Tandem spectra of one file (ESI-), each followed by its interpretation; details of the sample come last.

{"spectrumId": "S1", "chargeState": "1-", "selectedIonMz": 1449.9806, "Mz": [78.958,96.968,152.995,176.109,253.217,279.233,281.249,304.238,415.229,417.241,433.239,695.466,697.485,712.331,1035.152,1297.133,1449.987], "intensity": [39,3,47,2,16,100,35,12,14,3,4,5,4,3,2,2,8], "ann": ["","","C3H6O5P-","","C16H29O2-","C18H31O2-","C18H33O2-","","C28H31O3-","","","","","","","","precursor"]}
Result: Best ion formula, uncertain: C81H143O17P2-. RT 8.7 min. CE 30.

{"spectrumId": "S2", "chargeState": "1-", "selectedIonMz": 1475.9910, "Mz": [78.958,96.968,152.995,279.200,279.233,280.238,281.249,282.252,303.234,304.230,304.267,415.226,417.243,433.233,697.480,721.494,729.399,1475.973], "intensity": [38,3,59,3,100,17,86,11,9,7,4,9,9,3,4,3,3,13], "ann": ["","","C3H6O5P-","","C18H31O2-","","C18H33O2-","","C20H31O2-","","","","C28H33O3-","","","","",""]}
Result: A weak lead: CL 74:8, C83H146O17P2, [M-H]-. A better scan would help confirm this. RT 8.8 min. CE 30.

{"spectrumId": "S3", "chargeState": "1-", "selectedIonMz": 1447.9621, "Mz": [78.958,111.077,152.995,253.217,254.944,255.235,279.233,281.249,304.243,415.226,588.451,712.313,855.447,912.166,1035.928,1447.954], "intensity": [14,6,52,71,8,6,100,87,36,10,7,7,7,7,6,38], "ann": ["","","","C16H29O2-","C3H6NaO8P2-","","C18H31O2-","C18H33O2-","","","","","","","","precursor"]}
Result: Best ion formula, uncertain: C79H142NaO17P2-. This ion alone may not settle the call. RT 8.8 min. CE 30.

{"spectrumId": "S4", "chargeState": "1-", "selectedIonMz": 1399.9644, "Mz": [78.958,96.968,126.905,152.995,176.073,227.202,253.217,255.233,279.233,281.249,304.228,389.211,415.221,417.245,610.919,645.453,671.468,1399.949], "intensity": [65,5,5,91,5,31,93,39,65,100,12,21,6,7,4,8,22,27], "ann": ["","","","C3H6O5P-","","C14H27O2-","C16H29O2-","C16H31O2-","C18H31O2-","C18H33O2-","","","","C28H33O3-","","","","precursor"]}
Result: Best ion formula, uncertain: C77H141O17P2-. RT 8.7 min. CE 30.

{"spectrumId": "S5", "chargeState": "1-", "selectedIonMz": 1475.9955, "Mz": [78.958,83.109,96.968,152.995,253.090,279.233,281.248,303.233,304.230,304.271,305.248,415.226,417.235,697.487,721.481,874.789,1475.986], "intensity": [51,3,7,68,3,100,85,8,13,7,5,18,10,8,15,4,14], "ann": ["","","","C3H6O5P-","","C18H31O2-","C18H33O2-","C20H31O2-","","","C20H33O2-","","","","","","precursor"]}
Result: A weak lead: CL 74:8, C83H146O17P2, [M-H]-. A better scan would help confirm this. RT 8.7 min. CE 30.

{"spectrumId": "S6", "chargeState": "1-", "selectedIonMz": 1425.9807, "Mz": [78.958,96.968,152.995,253.217,279.233,281.249,304.240,389.212,407.221,415.226,417.241,433.235,669.445,671.464,697.485,712.133,1425.989], "intensity": [64,8,74,90,82,100,8,13,7,13,8,6,2,20,24,3,22], "ann": ["","","C3H6O5P-","C16H29O2-","C18H31O2-","C18H33O2-","","","","C21H36O6P-","C21H38O6P-","C21H38O7P-","","","","","precursor"]}
Result: Best ion formula, uncertain: C79H143O17P2-. RT 8.7 min. CE 30.

{"spectrumId": "S7", "chargeState": "1-", "selectedIonMz": 1451.9938, "Mz": [78.958,96.968,152.995,253.217,278.021,279.233,279.262,280.235,281.249,304.240,385.138,415.225,417.241,433.235,697.482,712.772,919.576,1451.974], "intensity": [47,4,57,3,2,100,2,3,54,10,2,15,3,4,26,4,3,11], "ann": ["","","","","","C18H31O2-","","","C18H33O2-","C20H32O2-•","","C21H36O6P-","","","","","",""]}
Result: Best ion formula, uncertain: C81H145O17P2-. RT 8.7 min. CE 30.

{"spectrumId": "S8", "chargeState": "1-", "selectedIonMz": 1421.9474, "Mz": [152.995,153.037,192.924,253.217,281.249,300.699,304.258,698.924,1421.948], "intensity": [23,23,20,100,98,21,82,21,86], "ann": ["","","","C16H29O2-","C18H33O2-","","","","precursor"]}
Result: Best ion formula, uncertain: C77H140NaO17P2-. This ion alone may not settle the call. RT 8.7 min. CE 30.

{"spectrumId": "S9", "chargeState": "1-", "selectedIonMz": 1475.9958, "Mz": [78.958,96.968,152.995,253.218,279.233,279.259,281.248,303.233,304.246,305.249,307.265,415.226,562.220,697.478,712.407,721.489,723.505,1401.848], "intensity": [37,4,57,5,100,3,43,4,16,5,5,14,3,5,3,4,5,3], "ann": ["","","C3H6O5P-","C16H29O2-","C18H31O2-","","C18H33O2-","C20H31O2-","","","C20H35O2-","C21H36O6P-","","","","","",""]}
Result: A weak lead: CL 74:8, C83H146O17P2, [M-H]-. A better scan would help confirm this. RT 8.7 min. CE 30.

{"spectrumId": "S10", "chargeState": "1-", "selectedIonMz": 1425.9811, "Mz": [78.958,96.968,152.995,253.217,255.233,279.233,281.248,304.238,389.210,407.221,415.226,417.243,433.237,435.251,669.450,671.468,697.481,1425.980], "intensity": [69,8,90,72,15,100,99,4,9,4,14,9,5,4,4,18,17,15], "ann": ["","","C3H6O5P-","C16H29O2-","C16H31O2-","C18H31O2-","C18H33O2-","","C19H34O6P-","","","C28H33O3-","","C21H40O7P-","","","","precursor"]}
Result: Best ion formula, uncertain: C79H143O17P2-. Class: Glycerophospholipids. RT 8.8 min. CE 30.

{"spectrumId": "S11", "chargeState": "1-", "selectedIonMz": 1399.9638, "Mz": [71.993,78.958,144.010,152.995,165.942,227.201,253.217,255.232,279.233,281.155,281.248,304.261,345.150,350.997,375.091,671.460,711.986,1399.966], "intensity": [9,58,8,100,9,15,65,63,55,9,76,41,8,9,11,15,11,18], "ann": ["","","","C3H6O5P-","","C14H27O2-","C16H29O2-","C16H31O2-","C18H31O2-","C19H21O2-","C18H33O2-","","C23H21O3-","","","","","precursor"]}
Result: Best ion formula, uncertain: C77H141O17P2-. RT 8.8 min. CE 30.

{"spectrumId": "S12", "chargeState": "1-", "selectedIonMz": 1475.9962, "Mz": [78.958,96.968,152.995,253.218,279.198,279.207,279.233,281.248,304.235,305.248,307.265,415.227,433.237,695.467,697.487,721.483,723.495,1475.992], "intensity": [37,2,46,6,3,2,100,25,4,20,6,12,7,3,9,7,6,9], "ann": ["","","","C16H29O2-","","","C18H31O2-","C18H33O2-","","C20H33O2-","C20H35O2-","","","","","","","precursor"]}
Result: A weak lead: CL 74:8, C83H146O17P2, [M-H]-. A better scan would help confirm this. RT 8.6 min. CE 30.

{"spectrumId": "S13", "chargeState": "1-", "selectedIonMz": 1447.9619, "Mz": [78.958,117.021,152.995,253.217,279.234,281.249,304.247,1447.962], "intensity": [23,9,56,52,94,100,61,47], "ann": ["","","","C16H29O2-","C18H31O2-","C18H33O2-","","precursor"]}
Result: Best ion formula, uncertain: C79H142NaO17P2-. This ion alone may not settle the call. RT 8.8 min. CE 30.

{"spectrumId": "S14", "chargeState": "1-", "selectedIonMz": 1423.9621, "Mz": [78.958,125.980,152.995,171.037,253.216,279.235,281.249,304.248,416.438,711.330], "intensity": [30,19,100,21,43,64,89,97,20,25], "ann": ["","","C3H6O5P-","","C16H29O2-","","C18H33O2-","","",""]}
Result: Best ion formula, uncertain: C79H141O17P2-. A better scan would help confirm this. RT 8.7 min. CE 30.

{"spectrumId": "S15", "chargeState": "1-", "selectedIonMz": 1421.9467, "Mz": [78.078,253.218,281.249,304.233,336.740,355.311,448.908,610.319,712.171], "intensity": [24,40,49,100,26,25,26,27,48], "ann": ["","C16H29O2-","C18H33O2-","","","","","",""]}
Result: Best ion formula, uncertain: C77H140NaO17P2-. This ion alone may not settle the call. RT 8.7 min. CE 30.

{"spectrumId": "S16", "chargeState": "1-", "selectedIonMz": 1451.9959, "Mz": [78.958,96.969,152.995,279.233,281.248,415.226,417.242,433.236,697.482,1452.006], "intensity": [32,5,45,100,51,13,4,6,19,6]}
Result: Best ion formula, uncertain: C81H143O17P2-. What was isolated is the M+2 isotope of that ion. RT 8.8 min. CE 30.

{"spectrumId": "S17", "chargeState": "1-", "selectedIonMz": 1497.9780, "Mz": [78.958,152.995,279.233,281.246,302.305,304.229,711.440,719.360,1137.648], "intensity": [16,26,100,49,18,35,22,17,19], "ann": ["","","C18H31O2-","C16H34NaO2-","","","","","C62H100NaO13P2-"]}
Result: Best ion formula, uncertain: C83H144NaO17P2-. This ion alone may not settle the call. RT 8.7 min. CE 30.

{"spectrumId": "S18", "chargeState": "1-", "selectedIonMz": 1449.9785, "Mz": [78.958,127.087,152.995,253.217,255.232,279.233,281.248,303.235,304.249,369.863,415.224,417.245,695.458,697.488,711.255,711.393,1286.957,1449.961], "intensity": [31,4,50,18,5,100,45,5,20,4,6,5,5,8,4,5,4,7], "ann": ["","","C3H6O5P-","C16H29O2-","C16H31O2-","C18H31O2-","C18H33O2-","","","","C21H36O6P-","C28H33O3-","","","","","",""]}
Result: Best ion formula, uncertain: C81H143O17P2-. RT 8.7 min. CE 30.

{"spectrumId": "S19", "selectedIonMz": 1447.9628, "Mz": [78.958,152.994,253.216,279.232,281.249,304.226,304.265,324.330,342.998,615.197,617.757,860.625,1447.964], "intensity": [18,29,29,100,77,30,36,15,14,14,17,15,29], "ann": ["","CH7NaO5P-","C16H29O2-","C18H31O2-","C18H33O2-","","","","","","","","precursor"]}
Result: Best ion formula, uncertain: C79H142NaO17P2-. This ion alone may not settle the call. RT 8.7 min. CE 30.

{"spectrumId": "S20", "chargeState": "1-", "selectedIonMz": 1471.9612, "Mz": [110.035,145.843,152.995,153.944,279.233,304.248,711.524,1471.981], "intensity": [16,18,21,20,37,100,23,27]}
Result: Best ion formula, uncertain: C83H141O17P2-. A better scan would help confirm this. RT 8.7 min. CE 30.

{"spectrumId": "S21", "chargeState": "1-", "selectedIonMz": 1497.9791, "Mz": [94.016,152.995,279.233,281.249,303.111,304.227,304.263,483.864,711.439], "intensity": [15,23,83,100,14,18,61,17,23], "ann": ["","","C18H31O2-","C18H33O2-","","","","",""]}
Result: A weak lead: CL 74:8, C83H146O17P2, [M+Na-2H]-. This ion alone may not settle the call. RT 8.7 min. CE 30.

{"spectrumId": "S22", "chargeState": "1-", "selectedIonMz": 1497.9749, "Mz": [177.201,279.234,281.250,304.238,712.747,1189.900], "intensity": [19,25,39,100,23,20], "ann": ["","","C18H33O2-","","",""]}
Result: A weak lead: CL 74:8, C83H146O17P2, [M+Na-2H]-. This ion alone may not settle the call. RT 8.8 min. CE 30.

{"spectrumId": "S23", "selectedIonMz": 1473.9768, "Mz": [78.958,119.962,134.984,152.995,154.188,188.952,279.233,281.248,304.204,304.252,380.311,415.226,711.379,748.908,855.459,1473.995], "intensity": [13,2,3,31,2,2,100,63,2,12,2,12,3,2,17,19], "ann": ["","","","C3H6O5P-","","","C18H31O2-","C18H33O2-","","","","","","","","precursor"]}
Result: Best ion formula, uncertain: C83H143O17P2-. RT 8.8 min. CE 30.

{"spectrumId": "S24", "chargeState": "1-", "selectedIonMz": 1471.9621, "Mz": [78.958,152.995,203.921,279.233,281.249,304.224,304.265,304.704,427.086], "intensity": [16,31,16,100,33,31,42,14,16], "ann": ["","","","C18H31O2-","C18H33O2-","","","",""]}
Result: Best ion formula, uncertain: C81H142NaO17P2-. This ion alone may not settle the call. RT 8.7 min. CE 30.

{"spectrumId": "S25", "chargeState": "1-", "selectedIonMz": 1497.9773, "Mz": [71.003,78.958,90.099,152.995,279.232,281.249,304.226,304.266,305.249,307.265,415.228,682.857], "intensity": [6,11,5,40,100,13,13,15,12,9,7,7], "ann": ["","","","","C18H31O2-","C18H33O2-","","","C20H33O2-","C20H35O2-","",""]}
Result: A weak lead: CL 74:8, C83H146O17P2, [M+Na-2H]-. This ion alone may not settle the call. RT 8.7 min. CE 30.

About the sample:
Organism or sample type: Homo sapiens
Mass spectrometer: Thermo Q Exactive HF hybrid Orbitrap
Sample: material: iPSC-derived cardiomyocytes; time: 12 days; method: reversed phase C18, negative mode; treatment: fatty acid supplementation; genotype: HADHA mutant; mass range: highmz
Study: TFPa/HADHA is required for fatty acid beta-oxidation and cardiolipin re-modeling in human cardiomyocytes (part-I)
